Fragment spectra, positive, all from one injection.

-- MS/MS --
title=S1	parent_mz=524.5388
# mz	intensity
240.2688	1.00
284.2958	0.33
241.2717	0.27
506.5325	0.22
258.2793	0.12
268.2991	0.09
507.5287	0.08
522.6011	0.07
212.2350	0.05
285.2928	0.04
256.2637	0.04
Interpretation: [M+H]+ of C34H69NO2; a weak lead is N-(4-hydroxynonadecan-3-yl)pentadecanamide, CCCCCCCCCCCCCCCC(O)C(CC)NC(=O)CCCCCCCCCCCCCC or something close to it. Retention 12.3 min.
Annotated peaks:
- m/z 240.2688 C16H34N+
- m/z 258.2793 C16H36NO+
- m/z 284.2958 C18H38NO+
- m/z 506.5325 C34H68NO+

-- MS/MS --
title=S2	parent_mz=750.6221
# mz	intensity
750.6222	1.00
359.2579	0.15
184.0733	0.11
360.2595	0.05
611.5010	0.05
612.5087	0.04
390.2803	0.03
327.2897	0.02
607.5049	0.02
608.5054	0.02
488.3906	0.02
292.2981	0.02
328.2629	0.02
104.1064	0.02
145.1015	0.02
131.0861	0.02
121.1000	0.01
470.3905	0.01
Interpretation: Small ions: 145.1015 C11H13+, 131.0861 C10H11+. Retention 12.7 min.

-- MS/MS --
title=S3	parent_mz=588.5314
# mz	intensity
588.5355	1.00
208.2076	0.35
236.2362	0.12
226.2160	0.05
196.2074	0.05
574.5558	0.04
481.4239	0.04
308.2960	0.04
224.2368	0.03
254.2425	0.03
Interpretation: Ion formula probably C36H71NNaO3+. Another ion of the same compound would help confirm this. Retention 12.1 min.

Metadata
Source given for the study: food metagenome
Mass spectrometer: maXis
Study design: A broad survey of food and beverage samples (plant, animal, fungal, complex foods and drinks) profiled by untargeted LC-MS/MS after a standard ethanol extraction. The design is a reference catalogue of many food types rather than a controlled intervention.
Material: Shrimp_cooked_NS_as_to_cooking_method
Extract: ethanol-water (19:1)
Method: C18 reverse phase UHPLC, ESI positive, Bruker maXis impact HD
Setting: solid material, frozen
Data set: GFOP - Food - Beverage - Data set 1
Tags: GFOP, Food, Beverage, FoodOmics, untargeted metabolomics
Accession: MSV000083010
